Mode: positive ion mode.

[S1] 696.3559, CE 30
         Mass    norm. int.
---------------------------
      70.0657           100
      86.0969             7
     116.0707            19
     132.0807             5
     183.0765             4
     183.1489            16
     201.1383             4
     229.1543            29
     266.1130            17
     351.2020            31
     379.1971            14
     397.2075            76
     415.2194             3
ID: Small ions: 116.0707 C5H10NO2+, 86.0969 C5H12N+. No confident formula. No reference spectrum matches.

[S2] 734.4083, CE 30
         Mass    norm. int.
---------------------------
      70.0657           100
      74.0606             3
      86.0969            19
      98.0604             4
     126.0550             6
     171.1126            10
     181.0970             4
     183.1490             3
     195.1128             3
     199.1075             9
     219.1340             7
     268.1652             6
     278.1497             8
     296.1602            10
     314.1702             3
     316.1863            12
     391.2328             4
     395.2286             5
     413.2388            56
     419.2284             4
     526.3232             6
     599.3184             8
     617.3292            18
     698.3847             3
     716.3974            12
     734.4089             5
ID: Ion formula probably C35H56N7O10+. Estimated probability 0.59.
Annotated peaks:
  734.4089 = C35H56N7O10+ precursor
  716.3974 = C35H54N7O9+ loss of H2O
  617.3292 = C30H45N6O8+ loss of C5H11NO2
  599.3184 = C30H43N6O7+ loss of C5H13NO3
  526.3232 = C25H44N5O7+
  391.2328 = C19H35O8+
  316.1863 = C14H26N3O5+
  296.1602 = C14H22N3O4+
  278.1497 = C14H20N3O3+
  268.1652 = C13H22N3O3+
  219.1340 = C9H19N2O4+
  199.1075 = C9H15N2O3+
  171.1126 = C8H15N2O2+
  126.0550 = C6H8NO2+
  86.0969 = C5H12N+
  70.0657 = C4H8N+

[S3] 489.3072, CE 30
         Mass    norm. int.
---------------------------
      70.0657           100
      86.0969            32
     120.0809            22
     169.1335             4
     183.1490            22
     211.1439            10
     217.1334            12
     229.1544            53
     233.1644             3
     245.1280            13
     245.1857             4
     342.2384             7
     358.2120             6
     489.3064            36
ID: Ion C26H41N4O5+, likely [M+H]+ of C26H40N4O5; structure open. Class: Polypeptides. Estimated probability 0.87.
Annotated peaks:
  489.3064 = C26H41N4O5+ precursor
  358.2120 = C20H28N3O3+ loss of C6H13NO2
  342.2384 = C17H32N3O4+ loss of C9H9NO
  245.1280 = C14H17N2O2+
  229.1544 = C11H21N2O3+
  217.1334 = C13H17N2O+
  211.1439 = C11H19N2O2+
  183.1490 = C10H19N2O+
  169.1335 = C9H17N2O+
  120.0809 = C8H10N+
  86.0969 = C5H12N+
  70.0657 = C4H8N+

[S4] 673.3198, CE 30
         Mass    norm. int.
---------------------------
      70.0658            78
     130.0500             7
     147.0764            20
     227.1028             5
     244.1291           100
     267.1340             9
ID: Small ions: 147.0764 C5H11N2O3+, 130.0500 C5H8NO3+. No confident formula. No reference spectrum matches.

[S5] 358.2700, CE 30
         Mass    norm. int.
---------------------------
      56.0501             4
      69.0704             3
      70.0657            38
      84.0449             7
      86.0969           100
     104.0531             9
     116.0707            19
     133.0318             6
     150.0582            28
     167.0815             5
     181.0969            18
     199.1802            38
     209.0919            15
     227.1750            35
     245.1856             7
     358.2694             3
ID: Ion C18H36N3O4+, likely [M+H]+ of C18H35N3O4; structure open. Estimated probability 0.93.
Candidates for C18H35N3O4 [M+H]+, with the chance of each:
  Leu-leu-leu, CC(C)CC(N)C(=O)NC(CC(C)C)C(=O)NC(CC(C)C)C(=O)O, p=15%
  Ile-Ile-Ile, CCC(C)C(N)C(=O)NC(C(=O)NC(C(=O)O)C(C)CC)C(C)CC, p=4%
  something else, p=81%
Annotated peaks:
  358.2694 = C18H36N3O4+ precursor
  245.1856 = C12H25N2O3+ loss of C6H11NO
  227.1750 = C12H23N2O2+ loss of C6H13NO2
  199.1802 = C11H23N2O+ loss of C7H13NO3
  181.0969 = C9H13N2O2+ loss of C9H23NO2
  167.0815 = C8H11N2O2+ loss of C10H25NO2
  116.0707 = C5H10NO2+
  86.0969 = C5H12N+
  84.0449 = C4H6NO+
  70.0657 = C4H8N+

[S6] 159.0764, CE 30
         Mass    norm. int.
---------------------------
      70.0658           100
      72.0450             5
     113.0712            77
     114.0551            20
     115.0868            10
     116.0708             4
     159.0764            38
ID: Ion C6H11N2O3+, likely [M+H]+ of C6H10N2O3; structure open. Class: Carboxylic acids and derivatives. Estimated probability 0.86.
Candidates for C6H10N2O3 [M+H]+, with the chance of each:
  NC(CCCN=C=O)C(=O)O (in silico), p=9%
  2-oxo-1,3-diazepane-4-carboxylic acid, O=C1NCCCC(C(=O)O)N1, p=7%
  something else, p=84%
Annotated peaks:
  159.0764 = C6H11N2O3+ precursor
  115.0868 = C5H11N2O+ loss of CO2
  114.0551 = C5H8NO2+ loss of CH3NO
  113.0712 = C5H9N2O+ loss of CH2O2
  72.0450 = C3H6NO+ loss of C3H5NO2
  70.0658 = C4H8N+ loss of C2H3NO3

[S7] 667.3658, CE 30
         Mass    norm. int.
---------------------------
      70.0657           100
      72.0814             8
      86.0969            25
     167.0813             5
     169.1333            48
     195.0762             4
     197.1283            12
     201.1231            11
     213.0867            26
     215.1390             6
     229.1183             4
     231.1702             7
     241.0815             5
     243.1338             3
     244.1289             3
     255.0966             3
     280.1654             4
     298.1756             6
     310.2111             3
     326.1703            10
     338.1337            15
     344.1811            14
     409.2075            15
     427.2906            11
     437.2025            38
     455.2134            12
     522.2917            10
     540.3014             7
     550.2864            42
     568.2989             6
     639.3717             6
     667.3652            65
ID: Small ions: 169.1333 C9H17N2O+, 86.0969 C5H12N+. Possible markers: 86.0969 (leucine or isoleucine immonium). No confident formula. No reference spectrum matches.

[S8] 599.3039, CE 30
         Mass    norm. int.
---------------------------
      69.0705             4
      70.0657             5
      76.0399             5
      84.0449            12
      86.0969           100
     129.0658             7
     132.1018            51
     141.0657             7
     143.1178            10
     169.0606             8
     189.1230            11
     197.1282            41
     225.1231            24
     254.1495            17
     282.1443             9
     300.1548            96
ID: Ion formula probably C26H43N6O10+. This ion alone may not settle the call. Estimated probability 0.89.
Annotated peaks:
  300.1548 = C13H22N3O5+
  282.1443 = C13H20N3O4+
  254.1495 = C12H20N3O3+
  225.1231 = C11H17N2O3+
  197.1282 = C10H17N2O2+
  189.1230 = C8H17N2O3+
  169.0606 = C7H9N2O3+
  143.1178 = C7H15N2O+
  141.0657 = C6H9N2O2+
  132.1018 = C6H14NO2+
  129.0658 = C5H9N2O2+
  86.0969 = C5H12N+
  84.0449 = C4H6NO+
  76.0399 = C2H6NO2+
  70.0657 = C4H8N+
  69.0705 = C5H9+

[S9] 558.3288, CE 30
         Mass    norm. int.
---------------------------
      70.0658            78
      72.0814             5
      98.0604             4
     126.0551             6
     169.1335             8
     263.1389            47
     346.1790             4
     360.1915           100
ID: Likely CC(C)C(N)C(=O)NC(C(=O)N1CCCC1C(=O)N1CCCC1C(=O)NC(Cc1ccccc1)C(=O)O)C(C)C or a close isomer (C29H43N5O6, [M+H]+). Class: Polypeptides. Estimated probability 0.77.
Candidates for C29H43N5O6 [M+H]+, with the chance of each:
  CC(C)C(N)C(=O)NC(C(=O)N1CCCC1C(=O)N1CCCC1C(=O)NC(Cc1ccccc1)C(=O)O)C(C)C, p=77%
  something else, p=23%
Annotated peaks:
  360.1915 = C19H26N3O4+ loss of C10H18N2O2
  263.1389 = C14H19N2O3+
  169.1335 = C9H17N2O+
  126.0551 = C6H8NO2+
  72.0814 = C4H10N+
  70.0658 = C4H8N+

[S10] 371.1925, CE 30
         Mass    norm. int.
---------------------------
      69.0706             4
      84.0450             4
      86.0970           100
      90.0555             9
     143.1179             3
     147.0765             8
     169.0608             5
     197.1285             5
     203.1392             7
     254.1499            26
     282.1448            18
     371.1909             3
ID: Ion C16H27N4O6+, likely [M+H]+ of C16H26N4O6; structure open. Class: Polypeptides. Estimated probability 0.78.
Candidates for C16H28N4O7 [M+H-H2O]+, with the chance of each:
  CCC(C)C(NC(=O)CNC(=O)C(N)CCC(=O)O)C(=O)NC(C)C(=O)O (in silico), p=11%
  something else, p=89%
Annotated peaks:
  371.1909 = C16H27N4O6+ precursor
  282.1448 = C13H20N3O4+ loss of C3H7NO2
  254.1499 = C12H20N3O3+ loss of C4H7NO3
  203.1392 = C9H19N2O3+ loss of C7H8N2O3
  197.1285 = C10H17N2O2+ loss of C6H10N2O4
  169.0608 = C7H9N2O3+
  147.0765 = C5H11N2O3+
  90.0555 = C3H8NO2+
  86.0970 = C5H12N+
  69.0706 = C5H9+

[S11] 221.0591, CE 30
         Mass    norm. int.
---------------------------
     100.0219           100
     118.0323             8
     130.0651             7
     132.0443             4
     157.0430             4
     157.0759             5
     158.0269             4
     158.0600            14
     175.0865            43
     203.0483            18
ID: Ion C7H13N2O4S+, likely [M+H]+ of C7H12N2O4S; structure open. Estimated probability 0.79.
Candidates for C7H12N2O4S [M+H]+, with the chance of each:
  CNC(=O)SCC(NC(C)=O)C(=O)O, p=24%
  O=C(O)CNC(=O)C1C[S+]([O-])CCN1 (in silico), p=5%
  something else, p=71%
Annotated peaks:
  203.0483 = C7H11N2O3S+ loss of H2O
  158.0269 = C6H8NO2S+ loss of CH5NO2
  157.0430 = C6H9N2OS+ loss of CH2O2 + H2O
  118.0323 = C4H8NOS+ loss of C3H5NO3
  100.0219 = C4H6NS+ loss of C3H7NO4

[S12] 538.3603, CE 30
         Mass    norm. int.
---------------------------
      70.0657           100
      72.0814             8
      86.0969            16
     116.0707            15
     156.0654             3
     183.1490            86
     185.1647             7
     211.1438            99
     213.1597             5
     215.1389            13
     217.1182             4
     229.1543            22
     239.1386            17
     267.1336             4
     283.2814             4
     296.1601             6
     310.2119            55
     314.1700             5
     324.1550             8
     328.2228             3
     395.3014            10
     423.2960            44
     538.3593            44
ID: Tentatively CCC(C)C(NC(=O)C1CCCN1C(=O)C(CC(C)C)NC(=O)C(N)C(C)C)C(=O)N1CCCC1C(=O)O or a related isomer (C27H47N5O6, [M+H]+). Class: Polypeptides. Estimated probability 0.50.
Annotated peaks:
  538.3593 = C27H48N5O6+ precursor
  423.2960 = C22H39N4O4+ loss of C5H9NO2
  395.3014 = C21H39N4O3+ loss of C6H9NO3
  324.1550 = C15H22N3O5+
  310.2119 = C16H28N3O3+
  296.1601 = C14H22N3O4+
  239.1386 = C12H19N2O3+
  229.1543 = C11H21N2O3+
  215.1389 = C10H19N2O3+
  213.1597 = C11H21N2O2+
  211.1438 = C11H19N2O2+
  185.1647 = C10H21N2O+
  183.1490 = C10H19N2O+
  116.0707 = C5H10NO2+
  86.0969 = C5H12N+
  72.0814 = C4H10N+
  70.0657 = C4H8N+

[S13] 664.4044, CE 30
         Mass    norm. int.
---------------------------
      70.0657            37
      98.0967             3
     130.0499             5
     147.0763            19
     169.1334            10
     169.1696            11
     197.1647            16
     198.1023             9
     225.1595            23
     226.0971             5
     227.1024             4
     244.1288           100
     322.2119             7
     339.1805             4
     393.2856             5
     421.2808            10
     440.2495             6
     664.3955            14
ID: Ion C32H54N7O8+, likely [M+H]+ of C32H53N7O8; structure open. Class: Carboxylic acids and derivatives. Estimated probability 0.80.
Annotated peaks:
  664.3955 = C32H54N7O8+ precursor
  440.2495 = C20H34N5O6+
  322.2119 = C17H28N3O3+
  244.1288 = C10H18N3O4+
  226.0971 = C13H12N3O+
  225.1595 = C12H21N2O2+
  198.1023 = C12H12N3+
  197.1647 = C11H21N2O+
  169.1696 = C10H21N2+
  169.1334 = C9H17N2O+
  147.0763 = C5H11N2O3+
  130.0499 = C5H8NO3+
  70.0657 = C4H8N+

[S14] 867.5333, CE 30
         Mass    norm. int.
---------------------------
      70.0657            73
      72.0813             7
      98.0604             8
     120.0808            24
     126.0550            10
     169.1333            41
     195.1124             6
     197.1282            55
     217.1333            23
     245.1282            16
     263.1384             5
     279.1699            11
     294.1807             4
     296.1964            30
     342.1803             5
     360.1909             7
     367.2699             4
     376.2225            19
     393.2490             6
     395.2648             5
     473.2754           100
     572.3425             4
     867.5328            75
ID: Ion C45H71N8O9+, likely [M+H]+ of C45H70N8O9; structure open. Estimated probability 0.86.
Annotated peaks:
  867.5328 = C45H71N8O9+ precursor
  376.2225 = C20H30N3O4+
  296.1964 = C15H26N3O3+
  294.1807 = C15H24N3O3+
  279.1699 = C15H23N2O3+
  263.1384 = C14H19N2O3+
  245.1282 = C14H17N2O2+
  217.1333 = C13H17N2O+
  197.1282 = C10H17N2O2+
  195.1124 = C10H15N2O2+
  169.1333 = C9H17N2O+
  126.0550 = C6H8NO2+
  120.0808 = C8H10N+
  98.0604 = C5H8NO+
  72.0813 = C4H10N+
  70.0657 = C4H8N+

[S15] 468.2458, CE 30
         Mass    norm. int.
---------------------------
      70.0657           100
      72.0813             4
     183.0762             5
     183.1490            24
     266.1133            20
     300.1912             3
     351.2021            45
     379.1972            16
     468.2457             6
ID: Ion C21H34N5O7+, likely [M+H]+ of C21H33N5O7; structure open. Estimated probability 0.80.
Annotated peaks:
  468.2457 = C21H34N5O7+ precursor
  379.1972 = C18H27N4O5+ loss of C3H7NO2
  351.2021 = C17H27N4O4+ loss of C4H7NO3
  266.1133 = C12H16N3O4+
  183.1490 = C10H19N2O+
  183.0762 = C8H11N2O3+
  70.0657 = C4H8N+

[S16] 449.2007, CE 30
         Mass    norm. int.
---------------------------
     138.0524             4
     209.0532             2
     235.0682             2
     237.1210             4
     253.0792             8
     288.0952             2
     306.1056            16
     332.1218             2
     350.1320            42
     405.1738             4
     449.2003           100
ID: Ion C19H30N4NaO7+, likely [M+Na]+ of C19H30N4O7; structure open. This ion alone may not settle the call. Estimated probability 0.90.
Annotated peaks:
  449.2003 = C19H30N4NaO7+ precursor
  405.1738 = C17H26N4NaO6+ loss of C2H4O
  350.1320 = C14H21N3NaO6+ loss of C5H9NO
  332.1218 = C14H19N3NaO5+ loss of C5H11NO2
  306.1056 = C12H17N3NaO5+ loss of C7H13NO2
  253.0792 = C9H14N2NaO5+ loss of C10H16N2O2
  237.1210 = C10H18N2NaO3+
  209.0532 = C7H10N2NaO4+
  138.0524 = C5H9NNaO2+
